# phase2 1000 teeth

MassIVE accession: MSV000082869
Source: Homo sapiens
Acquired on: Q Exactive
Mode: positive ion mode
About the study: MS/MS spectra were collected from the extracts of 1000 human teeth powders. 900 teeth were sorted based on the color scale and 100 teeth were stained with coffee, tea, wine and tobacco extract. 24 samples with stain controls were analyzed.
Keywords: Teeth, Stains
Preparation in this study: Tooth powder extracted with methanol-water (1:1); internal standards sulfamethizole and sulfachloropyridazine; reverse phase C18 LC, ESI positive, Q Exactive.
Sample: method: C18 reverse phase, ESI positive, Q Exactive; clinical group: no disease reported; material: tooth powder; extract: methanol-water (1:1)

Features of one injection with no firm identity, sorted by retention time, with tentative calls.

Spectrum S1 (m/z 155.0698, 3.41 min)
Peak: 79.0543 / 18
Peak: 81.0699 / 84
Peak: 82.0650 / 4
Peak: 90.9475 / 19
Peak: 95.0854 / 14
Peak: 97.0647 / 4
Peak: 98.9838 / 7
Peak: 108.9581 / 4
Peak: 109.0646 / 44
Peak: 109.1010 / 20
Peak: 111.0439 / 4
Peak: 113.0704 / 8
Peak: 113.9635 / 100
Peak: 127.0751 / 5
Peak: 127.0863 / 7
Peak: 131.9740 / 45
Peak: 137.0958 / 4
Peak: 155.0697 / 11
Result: Composition C8H11O3+; not identified further.

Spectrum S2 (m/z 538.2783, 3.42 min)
Peak: 89.0596 / 5
Peak: 107.0489 / 11 [C7H7O+]
Peak: 113.0595 / 8 [C6H9O2+]
Peak: 131.0488 / 12 [C9H7O+]
Peak: 133.0647 / 4 [C9H9O+]
Peak: 133.0854 / 4
Peak: 135.0802 / 38 [C9H11O+]
Peak: 145.0645 / 4 [C10H9O+]
Peak: 145.1009 / 3 [C11H13+]
Peak: 147.0802 / 5 [C10H11O+]
Peak: 148.0755 / 22 [C9H10NO+]
Peak: 149.0590 / 4 [C9H9O2+]
Peak: 165.0781 / 3
Peak: 173.0958 / 26 [C12H13O+]
Peak: 180.1015 / 46 [C10H14NO2+]
Peak: 191.1062 / 6 [C12H15O2+]
Peak: 209.1170 / 15 [C12H17O3+]
Peak: 538.2777 / 100 [precursor]
Result: Best ion formula, uncertain: C29H41NNaO7+. Another ion of the same compound would help confirm this.

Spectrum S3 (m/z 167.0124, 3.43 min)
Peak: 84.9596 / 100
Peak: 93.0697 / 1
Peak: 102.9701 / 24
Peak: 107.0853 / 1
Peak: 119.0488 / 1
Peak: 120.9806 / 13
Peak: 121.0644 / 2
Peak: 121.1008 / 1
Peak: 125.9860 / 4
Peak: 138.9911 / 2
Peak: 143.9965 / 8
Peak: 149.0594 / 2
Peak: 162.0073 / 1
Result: Reads as inorganic or metal-containing ion.

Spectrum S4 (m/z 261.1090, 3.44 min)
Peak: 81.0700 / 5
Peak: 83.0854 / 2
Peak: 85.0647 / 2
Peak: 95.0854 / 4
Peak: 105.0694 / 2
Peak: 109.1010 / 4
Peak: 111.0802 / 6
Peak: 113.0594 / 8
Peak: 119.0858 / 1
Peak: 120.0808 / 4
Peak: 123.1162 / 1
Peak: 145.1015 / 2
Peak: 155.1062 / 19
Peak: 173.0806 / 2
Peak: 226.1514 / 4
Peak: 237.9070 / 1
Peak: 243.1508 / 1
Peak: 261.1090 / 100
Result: Formula candidates: C10H22KO5+, score 0.09. By mass alone: 155.1062 C9H15O2+, 123.1162 C9H15+, 119.0858 C9H11+, 113.0594 C6H9O2+, 111.0802 C7H11O+, 109.1010 C8H13+, 105.0694 C8H9+, 95.0854 C7H11+, 85.0647 C5H9O+, 83.0854 C6H11+, 81.0700 C6H9+.

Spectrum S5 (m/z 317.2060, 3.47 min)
Peak: 83.0490 / 4
Peak: 88.0391 / 4 [C3H6NO2+]
Peak: 98.0962 / 24 [C6H12N+]
Peak: 112.0754 / 16 [C6H10NO+]
Peak: 112.1117 / 5 [C7H14N+]
Peak: 126.0910 / 13 [C7H12NO+]
Peak: 126.1273 / 8 [C8H16N+]
Peak: 140.1429 / 4 [C9H18N+]
Peak: 142.1587 / 4
Peak: 151.1113 / 5 [C10H15O+]
Peak: 168.1379 / 100 [C10H18NO+]
Peak: 185.1643 / 16 [C10H21N2O+]
Peak: 211.1436 / 5 [C11H19N2O2+]
Peak: 212.1640 / 8 [C12H22NO2+]
Peak: 229.1541 / 9 [C11H21N2O3+ loss of C4H8O2]
Peak: 229.1906 / 13 [C12H25N2O2+ loss of C3H4O3]
Peak: 255.1695 / 21 [C13H23N2O3+ loss of C2H6O2]
Peak: 273.1800 / 34 [C13H25N2O4+ loss of C2H4O]
Result: Ion C15H29N2O5+, likely [M+H]+ of C15H28N2O5; structure open.

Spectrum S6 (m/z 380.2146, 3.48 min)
Peak: 113.0594 / 22 [C6H9O2+]
Peak: 229.1908 / 1
Peak: 250.1520 / 1
Peak: 251.1722 / 5 [C12H24N2NaO2+]
Peak: 255.1696 / 2 [C13H23N2O3+]
Peak: 277.1508 / 1
Peak: 292.1984 / 7 [C14H27N3NaO2+ loss of C3H4O3]
Peak: 293.2190 / 1
Peak: 294.1776 / 36 [C13H25N3NaO3+ loss of C4H6O2]
Peak: 336.2247 / 5 [C16H31N3NaO3+ loss of CO2]
Peak: 380.2146 / 100 [precursor]
Result: Best ion formula, uncertain: C17H31N3NaO5+.

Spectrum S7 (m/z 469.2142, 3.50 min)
Peak: 88.0402 / 1
Peak: 113.0593 / 1 [C6H9O2+]
Peak: 212.1640 / 11 [C12H22NO2+]
Peak: 215.0522 / 1
Peak: 251.1723 / 2 [C12H24N2NaO2+]
Peak: 255.1698 / 1
Peak: 277.1515 / 2 [C13H22N2NaO3+]
Peak: 299.1961 / 2
Peak: 321.1776 / 20 [C15H26N2NaO4+]
Peak: 339.1885 / 20 [C15H28N2NaO5+]
Peak: 423.2092 / 2 [C19H32N2NaO7+ loss of CH2O2]
Peak: 441.2191 / 1 [C19H34N2NaO8+ loss of CO]
Peak: 451.2028 / 1
Peak: 469.2124 / 100 [precursor]
Result: Ion C20H34N2NaO9+, likely [M+Na]+ of C20H34N2O9; structure open. Class: Carboxylic acids and derivatives.

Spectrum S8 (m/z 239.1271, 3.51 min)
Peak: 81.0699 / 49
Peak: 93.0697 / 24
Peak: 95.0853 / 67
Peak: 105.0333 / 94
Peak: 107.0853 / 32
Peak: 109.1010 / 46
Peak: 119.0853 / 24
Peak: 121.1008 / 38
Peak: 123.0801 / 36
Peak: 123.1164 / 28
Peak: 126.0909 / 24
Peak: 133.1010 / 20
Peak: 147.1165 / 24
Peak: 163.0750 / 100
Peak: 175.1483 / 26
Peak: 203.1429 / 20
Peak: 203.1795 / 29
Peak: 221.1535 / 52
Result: Precursor loses C5H8O4 to 107.0853, C6H10O4 to 93.0697. By mass alone: 147.1165 C11H15+, 133.1010 C10H13+, 123.1164 C9H15+, 123.0801 C8H11O+, 121.1008 C9H13+, 119.0853 C9H11+, 109.1010 C8H13+, 107.0853 C8H11+, 95.0853 C7H11+, 93.0697 C7H9+, 81.0699 C6H9+.

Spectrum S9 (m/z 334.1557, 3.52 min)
Peak: 87.0439 / 1
Peak: 91.0541 / 88 [C7H7+]
Peak: 95.0853 / 2
Peak: 99.0440 / 6 [C5H7O2+]
Peak: 113.0594 / 40 [C6H9O2+]
Peak: 115.0750 / 2
Peak: 135.0799 / 1
Peak: 148.0755 / 3
Peak: 155.0253 / 3
Peak: 167.1060 / 3
Peak: 187.0963 / 2
Peak: 219.1741 / 2
Peak: 220.1775 / 1
Peak: 242.0936 / 42 [C12H17ClNO2+ loss of C7H8]
Peak: 260.1280 / 3
Peak: 274.1429 / 1
Peak: 334.1559 / 100 [precursor]
Result: Best ion formula, uncertain: C19H25ClNO2+.

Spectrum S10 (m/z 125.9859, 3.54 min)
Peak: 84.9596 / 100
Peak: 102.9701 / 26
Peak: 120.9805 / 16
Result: Probably not a sample metabolite as such: calcium adduct ion, CaC3H4NO2+.

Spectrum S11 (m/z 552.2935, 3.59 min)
Peak: 107.0488 / 16 [C7H7O+]
Peak: 119.0852 / 4 [C9H11+]
Peak: 121.0882 / 4
Peak: 122.0960 / 6 [C8H12N+]
Peak: 131.0488 / 15 [C9H7O+]
Peak: 133.0644 / 5 [C9H9O+]
Peak: 135.0800 / 49 [C9H11O+]
Peak: 145.0644 / 7 [C10H9O+]
Peak: 145.1007 / 4 [C11H13+]
Peak: 147.0800 / 7 [C10H11O+]
Peak: 148.0752 / 14 [C9H10NO+]
Peak: 149.0593 / 5 [C9H9O2+]
Peak: 166.0858 / 31 [C9H12NO2+]
Peak: 173.0956 / 33 [C12H13O+]
Peak: 191.1060 / 6 [C12H15O2+]
Peak: 194.1170 / 47 [C11H16NO2+]
Peak: 209.1166 / 16 [C12H17O3+]
Peak: 552.2941 / 100 [precursor]
Result: Best ion formula, uncertain: C32H42NO7+.
Ranked candidates for C32H41NO7 [M+H]+: CCN(CC)c1ccc(C(=O)OCC(O)COc2ccc(C(C)(C)c3ccc(OCC(O)CO)cc3)cc2)cc1 (in silico) 0.12; other 0.88

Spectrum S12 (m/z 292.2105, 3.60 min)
Peak: 83.0857 / 2
Peak: 87.0439 / 2
Peak: 89.0596 / 79 [C4H9O2+]
Peak: 97.1010 / 14 [C7H13+]
Peak: 99.0438 / 3
Peak: 101.0596 / 20 [C5H9O2+]
Peak: 107.0700 / 2
Peak: 113.0595 / 31 [C6H9O2+]
Peak: 125.0958 / 10 [C8H13O+]
Peak: 133.0856 / 100 [C6H13O3+]
Peak: 143.1066 / 3
Peak: 151.0963 / 2
Peak: 169.1220 / 41
Peak: 220.1776 / 11
Peak: 221.1806 / 22
Peak: 232.0966 / 2
Peak: 232.1337 / 2
Peak: 268.9924 / 4
Result: Best ion formula, uncertain: C14H30NO5+.

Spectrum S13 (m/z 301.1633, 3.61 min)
Peak: 87.0439 / 4 [C4H7O2+]
Peak: 89.0595 / 26 [C4H9O2+]
Peak: 95.0853 / 39 [C7H11+]
Peak: 100.0390 / 4
Peak: 109.0645 / 11 [C7H9O+]
Peak: 111.0438 / 2
Peak: 123.0801 / 100 [C8H11O+]
Peak: 133.0855 / 20 [C6H13O3+]
Peak: 141.0905 / 4 [C8H13O2+]
Peak: 151.0750 / 44 [C9H11O2+]
Peak: 157.0492 / 20 [C7H9O4+]
Peak: 167.1062 / 24 [C10H15O2+]
Peak: 169.0855 / 40 [C9H13O3+]
Peak: 195.1010 / 40 [C11H15O3+]
Peak: 213.1115 / 95 [C11H17O4+ loss of C4H8O2]
Peak: 255.1697 / 6
Peak: 257.1375 / 17 [C13H21O5+ loss of C2H4O]
Peak: 301.1640 / 27 [precursor]
Result: Best ion formula, uncertain: C15H25O6+. Another ion of the same compound would help confirm this.

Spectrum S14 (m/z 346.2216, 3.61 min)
Peak: 81.0699 / 3
Peak: 100.0391 / 3
Peak: 113.0595 / 100 [C6H9O2+]
Peak: 114.0629 / 25
Peak: 123.0804 / 6 [C8H11O+]
Peak: 127.0862 / 13
Peak: 128.0899 / 5
Peak: 135.0802 / 6 [C9H11O+]
Peak: 143.0698 / 7 [C7H11O3+]
Peak: 155.0699 / 7 [C8H11O3+]
Peak: 161.0808 / 4
Peak: 179.1065 / 3
Peak: 213.1114 / 3
Peak: 219.1739 / 5 [C15H23O+]
Peak: 220.1775 / 6
Peak: 243.1422 / 6
Peak: 255.1701 / 7
Peak: 301.1630 / 3
Result: Best ion formula, uncertain: C17H32NO6+.

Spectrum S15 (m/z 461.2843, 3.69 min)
Peak: 87.0440 / 3
Peak: 88.0392 / 6 [C3H6NO2+]
Peak: 98.0963 / 1
Peak: 99.0802 / 3
Peak: 107.0700 / 1
Peak: 113.0594 / 5 [C6H9O2+]
Peak: 115.0387 / 3
Peak: 127.0751 / 6 [C7H11O2+]
Peak: 153.0908 / 2
Peak: 168.1380 / 12 [C10H18NO+]
Peak: 171.1012 / 100 [C9H15O3+]
Peak: 185.1644 / 1
Peak: 211.1436 / 2
Peak: 212.1642 / 2
Peak: 229.1905 / 4
Peak: 255.1697 / 17 [C13H23N2O3+]
Peak: 273.1801 / 17 [C13H25N2O4+]
Peak: 317.2063 / 24 [C15H29N2O5+]
Result: Ion C22H41N2O8+, likely [M+H]+ of C22H40N2O8; structure open.

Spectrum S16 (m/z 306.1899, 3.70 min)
Peak: 113.0594 / 100 [C6H9O2+]
Peak: 157.0858 / 9 [C8H13O3+]
Peak: 204.1011 / 2
Peak: 246.1090 / 4
Peak: 247.1325 / 14
Peak: 261.1479 / 10
Result: Best ion formula, uncertain: C14H28NO6+.

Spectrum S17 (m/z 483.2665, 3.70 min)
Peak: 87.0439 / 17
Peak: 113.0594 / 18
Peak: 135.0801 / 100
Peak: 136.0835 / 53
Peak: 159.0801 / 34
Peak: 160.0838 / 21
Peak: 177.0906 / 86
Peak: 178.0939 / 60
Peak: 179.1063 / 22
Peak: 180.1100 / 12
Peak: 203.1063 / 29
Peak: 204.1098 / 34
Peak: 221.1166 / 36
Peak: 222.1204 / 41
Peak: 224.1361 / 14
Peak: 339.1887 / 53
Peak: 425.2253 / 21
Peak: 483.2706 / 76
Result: By mass alone: 135.0801 C9H11O+, 113.0594 C6H9O2+, 87.0439 C4H7O2+.

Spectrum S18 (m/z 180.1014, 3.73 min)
Peak: 93.0571 / 2
Peak: 107.0490 / 2
Peak: 107.0728 / 1
Peak: 108.0522 / 3
Peak: 108.0805 / 5 [C7H10N+ loss of C3H4O2]
Peak: 120.0440 / 5 [C7H6NO+ loss of C3H8O]
Peak: 134.0597 / 6 [C8H8NO+ loss of C2H6O]
Peak: 135.0802 / 4 [C9H11O+ loss of CH3NO]
Peak: 136.0835 / 18
Peak: 137.0468 / 26 [C7H7NO2+•]
Peak: 152.0703 / 94 [C8H10NO2+ loss of C2H4]
Peak: 165.0782 / 23 [C9H11NO2+•]
Peak: 180.1013 / 100 [precursor]
Result: [M+H]+ of C10H13NO2; best candidate, uncertain: ethyl 4-(methylamino)benzoate, CCOC(=O)c1ccc(NC)cc1. Class: Benzene and substituted derivatives.
Ranked candidates for C10H13NO2 [M+H]+: ethyl 4-(methylamino)benzoate, CCOC(=O)c1ccc(NC)cc1 0.54; other 0.46

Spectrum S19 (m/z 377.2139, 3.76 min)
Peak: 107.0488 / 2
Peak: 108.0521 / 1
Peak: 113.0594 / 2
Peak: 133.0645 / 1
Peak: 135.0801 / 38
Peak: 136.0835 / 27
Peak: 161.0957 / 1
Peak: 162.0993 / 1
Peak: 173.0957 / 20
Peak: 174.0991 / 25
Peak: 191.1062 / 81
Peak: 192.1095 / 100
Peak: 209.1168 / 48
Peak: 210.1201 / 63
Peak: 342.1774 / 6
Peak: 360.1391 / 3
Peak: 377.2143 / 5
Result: Composition C21H30NO5+; not identified further. The selected precursor is its M+1 isotope peak.

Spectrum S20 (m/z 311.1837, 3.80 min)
Peak: 87.0440 / 5 [C4H7O2+]
Peak: 89.0596 / 100
Peak: 91.0540 / 4
Peak: 105.0697 / 9 [C8H9+]
Peak: 107.0489 / 9 [C7H7O+]
Peak: 107.0699 / 3
Peak: 121.0645 / 8 [C8H9O+]
Peak: 133.0646 / 21 [C9H9O+]
Peak: 133.0856 / 15
Peak: 133.1010 / 12 [C10H13+]
Peak: 135.0801 / 68 [C9H11O+]
Peak: 146.0723 / 3
Peak: 159.0803 / 3
Peak: 161.0959 / 57 [C11H13O+]
Peak: 177.1122 / 7
Peak: 187.1113 / 4
Peak: 205.1219 / 11 [C13H17O2+]
Peak: 311.1842 / 20 [precursor]
Result: Best ion formula, uncertain: C17H27O5+.

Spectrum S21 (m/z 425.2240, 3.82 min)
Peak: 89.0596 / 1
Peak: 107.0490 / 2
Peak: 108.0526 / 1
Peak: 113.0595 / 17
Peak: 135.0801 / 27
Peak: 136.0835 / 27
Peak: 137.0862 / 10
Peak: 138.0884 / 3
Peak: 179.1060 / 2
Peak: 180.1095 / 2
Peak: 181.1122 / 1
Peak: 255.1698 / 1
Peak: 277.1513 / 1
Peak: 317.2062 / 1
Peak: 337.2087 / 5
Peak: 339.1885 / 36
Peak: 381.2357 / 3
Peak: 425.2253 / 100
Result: By mass alone: 135.0801 C9H11O+, 113.0595 C6H9O2+, 107.0490 C7H7O+.

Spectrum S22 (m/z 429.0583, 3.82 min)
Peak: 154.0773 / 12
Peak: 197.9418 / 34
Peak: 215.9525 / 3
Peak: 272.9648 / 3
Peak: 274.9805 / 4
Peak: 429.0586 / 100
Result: Reads as inorganic or metal-containing ion.

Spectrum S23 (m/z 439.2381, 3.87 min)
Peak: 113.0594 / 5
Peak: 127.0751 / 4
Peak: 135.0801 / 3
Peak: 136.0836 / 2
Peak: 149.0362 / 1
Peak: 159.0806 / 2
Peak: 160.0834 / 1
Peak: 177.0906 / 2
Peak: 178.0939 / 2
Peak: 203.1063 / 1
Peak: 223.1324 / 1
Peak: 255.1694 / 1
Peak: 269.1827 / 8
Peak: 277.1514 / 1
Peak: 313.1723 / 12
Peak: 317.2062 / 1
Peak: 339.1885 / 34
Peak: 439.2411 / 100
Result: By mass alone: 135.0801 C9H11O+, 127.0751 C7H11O2+, 113.0594 C6H9O2+.

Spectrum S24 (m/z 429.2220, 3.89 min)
Peak: 88.0392 / 15 [C3H6NO2+]
Peak: 91.0540 / 6 [C7H7+]
Peak: 111.0438 / 5 [C6H7O2+]
Peak: 113.0230 / 3
Peak: 135.0801 / 3
Peak: 142.1587 / 4
Peak: 154.0774 / 9
Peak: 157.0493 / 8 [C7H9O4+]
Peak: 159.0801 / 4 [C11H11O+]
Peak: 197.9418 / 18
Peak: 201.0752 / 19 [C9H13O5+]
Peak: 212.1640 / 4 [C12H22NO2+]
Peak: 215.9525 / 7
Peak: 229.1906 / 9 [C12H25N2O2+]
Peak: 255.1696 / 100 [C13H23N2O3+]
Peak: 273.1801 / 4
Peak: 274.9809 / 3
Peak: 429.2247 / 8 [precursor]
Result: Ion C20H33N2O8+, likely [M+H]+ of C20H32N2O8; structure open.

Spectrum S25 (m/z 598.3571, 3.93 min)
Peak: 87.0438 / 6 [C4H7O2+]
Peak: 89.0594 / 64 [C4H9O2+]
Peak: 107.0487 / 4
Peak: 121.0643 / 9 [C8H9O+]
Peak: 133.0645 / 9 [C9H9O+]
Peak: 133.0854 / 53 [C6H13O3+]
Peak: 135.0798 / 63 [C9H11O+]
Peak: 161.0955 / 45 [C11H13O+]
Peak: 177.1114 / 7 [C8H17O4+]
Peak: 179.1059 / 4
Peak: 187.1110 / 5 [C13H15O+]
Peak: 205.1215 / 17 [C13H17O2+]
Peak: 207.1371 / 4
Peak: 223.1321 / 40 [C13H19O3+]
Peak: 249.1475 / 5 [C15H21O3+]
Peak: 267.1578 / 100 [C15H23O4+]
Peak: 311.1836 / 65 [C17H27O5+]
Peak: 355.2102 / 31 [C19H31O6+]
Result: [M+NH4]+ of C31H48O10; a weak lead is CC(C)(c1ccc(OCCOCCOCCOCCO)cc1)c1ccc(OCCOCCOCCOCCO)cc1 or something close to it. Class: Benzene and substituted derivatives.
Ranked candidates for C31H48O10 [M+NH4]+: CC(C)(c1ccc(OCCOCCOCCOCCO)cc1)c1ccc(OCCOCCOCCOCCO)cc1 0.37; CCC(c1ccc(OCCOCCOCCOCCO)cc1)c1ccc(OCCOCCOCCOCCO)cc1 0.07; CC(C)(c1ccc(OCCOCCOCCO)cc1)c1ccc(OCCOCCOCCOCCO)c(CCO)c1 0.03; other 0.53
